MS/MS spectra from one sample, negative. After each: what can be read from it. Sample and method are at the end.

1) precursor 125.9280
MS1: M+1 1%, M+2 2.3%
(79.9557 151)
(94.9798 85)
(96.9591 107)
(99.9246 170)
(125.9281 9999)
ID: Likely inorganic or metal-containing ion. A better scan would help confirm this. Eluted at 774 s. Collision energy 30.

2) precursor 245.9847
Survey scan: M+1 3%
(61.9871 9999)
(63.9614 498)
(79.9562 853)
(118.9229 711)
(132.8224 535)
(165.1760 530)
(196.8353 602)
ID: Likely inorganic or metal-containing ion. Eluted at 769 s. Collision energy 30.

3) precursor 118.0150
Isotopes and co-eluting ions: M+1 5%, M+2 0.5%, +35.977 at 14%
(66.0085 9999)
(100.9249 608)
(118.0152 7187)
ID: Composition C3H4NO4-; not identified further. A better scan would help confirm this. Eluted at 773 s. Collision energy 30.

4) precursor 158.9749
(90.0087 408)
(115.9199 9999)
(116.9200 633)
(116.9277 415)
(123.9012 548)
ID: Likely inorganic or metal-containing ion. The spectrum may be mixed. Eluted at 776 s. Collision energy 30.

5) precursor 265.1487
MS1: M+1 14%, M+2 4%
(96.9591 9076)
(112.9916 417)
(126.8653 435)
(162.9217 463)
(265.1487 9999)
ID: Tentative formulas, best first: C12H25O4S- (54% of fragment height). Top candidate: [M-H]- of C12H26O4S. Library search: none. Eluted at 771 s. Collision energy 30.

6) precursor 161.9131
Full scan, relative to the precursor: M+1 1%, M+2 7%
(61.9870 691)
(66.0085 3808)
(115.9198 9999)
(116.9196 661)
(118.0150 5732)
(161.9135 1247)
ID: Likely inorganic or metal-containing ion. Eluted at 776 s. Collision energy 30.

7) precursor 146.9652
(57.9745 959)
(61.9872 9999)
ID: Likely inorganic or metal-containing ion. Eluted at 773 s. Collision energy 30.

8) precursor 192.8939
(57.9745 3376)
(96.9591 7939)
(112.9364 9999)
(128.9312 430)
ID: Likely inorganic or metal-containing ion. Eluted at 771 s. Collision energy 30.

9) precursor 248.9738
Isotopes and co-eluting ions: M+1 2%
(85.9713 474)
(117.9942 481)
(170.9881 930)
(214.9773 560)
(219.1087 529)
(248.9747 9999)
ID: Likely inorganic or metal-containing ion. A better scan would help confirm this. Eluted at 774 s. Collision energy 30.

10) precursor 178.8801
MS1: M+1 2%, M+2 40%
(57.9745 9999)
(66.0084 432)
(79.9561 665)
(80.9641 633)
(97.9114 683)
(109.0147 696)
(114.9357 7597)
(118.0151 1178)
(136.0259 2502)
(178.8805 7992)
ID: Likely inorganic or metal-containing ion. Eluted at 776 s. Collision energy 30.

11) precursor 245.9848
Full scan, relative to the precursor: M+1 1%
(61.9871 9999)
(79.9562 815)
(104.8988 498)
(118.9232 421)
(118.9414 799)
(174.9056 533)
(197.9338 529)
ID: Likely inorganic or metal-containing ion. Eluted at 777 s. Collision energy 30.

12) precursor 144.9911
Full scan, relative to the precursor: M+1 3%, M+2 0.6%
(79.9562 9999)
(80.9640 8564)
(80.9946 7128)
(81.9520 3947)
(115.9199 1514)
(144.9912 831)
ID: Likely inorganic or metal-containing ion. Eluted at 772 s. Collision energy 30.

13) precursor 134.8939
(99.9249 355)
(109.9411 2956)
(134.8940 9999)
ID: Likely inorganic or metal-containing ion. Eluted at 769 s. Collision energy 30.

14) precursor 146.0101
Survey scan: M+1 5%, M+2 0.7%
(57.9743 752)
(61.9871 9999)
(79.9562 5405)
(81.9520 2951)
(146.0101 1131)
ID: Likely inorganic or metal-containing ion. Eluted at 772 s. Collision energy 30.

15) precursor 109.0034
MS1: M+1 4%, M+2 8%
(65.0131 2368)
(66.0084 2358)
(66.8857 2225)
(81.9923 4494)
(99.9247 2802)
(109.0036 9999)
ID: Likely inorganic or metal-containing ion. A better scan would help confirm this. Eluted at 775 s. Collision energy 30.

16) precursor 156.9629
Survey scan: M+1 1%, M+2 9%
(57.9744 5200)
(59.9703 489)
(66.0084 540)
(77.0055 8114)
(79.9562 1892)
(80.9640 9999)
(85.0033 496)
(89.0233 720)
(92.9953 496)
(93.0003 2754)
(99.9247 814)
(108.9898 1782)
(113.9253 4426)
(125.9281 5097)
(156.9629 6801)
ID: Likely inorganic or metal-containing ion. Eluted at 776 s. Collision energy 30.

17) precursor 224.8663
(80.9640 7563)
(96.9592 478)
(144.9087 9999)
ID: Likely inorganic or metal-containing ion. Eluted at 773 s. Collision energy 30.

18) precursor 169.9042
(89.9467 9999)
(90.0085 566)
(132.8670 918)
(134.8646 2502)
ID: Likely inorganic or metal-containing ion. The spectrum may be mixed. Eluted at 777 s. Collision energy 30.

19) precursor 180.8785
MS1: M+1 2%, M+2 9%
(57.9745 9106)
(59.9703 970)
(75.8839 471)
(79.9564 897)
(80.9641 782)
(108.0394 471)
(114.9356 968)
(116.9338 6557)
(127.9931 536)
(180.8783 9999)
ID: Likely inorganic or metal-containing ion. Eluted at 771 s. Collision energy 30.

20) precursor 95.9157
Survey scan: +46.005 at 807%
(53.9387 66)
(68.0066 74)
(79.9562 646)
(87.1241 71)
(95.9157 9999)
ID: Likely inorganic or metal-containing ion. Eluted at 777 s. Collision energy 30.

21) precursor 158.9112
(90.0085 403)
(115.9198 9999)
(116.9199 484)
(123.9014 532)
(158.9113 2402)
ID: Likely inorganic or metal-containing ion. The spectrum may be mixed. Eluted at 771 s. Collision energy 30.

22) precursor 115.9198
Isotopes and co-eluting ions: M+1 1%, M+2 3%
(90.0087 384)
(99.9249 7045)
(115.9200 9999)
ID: Likely inorganic or metal-containing ion. Eluted at 774 s. Collision energy 30.

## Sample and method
Organism: Homo sapiens
Instrument: Thermo Q Exactive Orbitrap
Run details: material: cultured cells; treatment: normoxia (control); method: negative mode, reversed phase; time: 24 h; strain: 5637 bladder cancer cell line; sample source: 5637 cells
Title: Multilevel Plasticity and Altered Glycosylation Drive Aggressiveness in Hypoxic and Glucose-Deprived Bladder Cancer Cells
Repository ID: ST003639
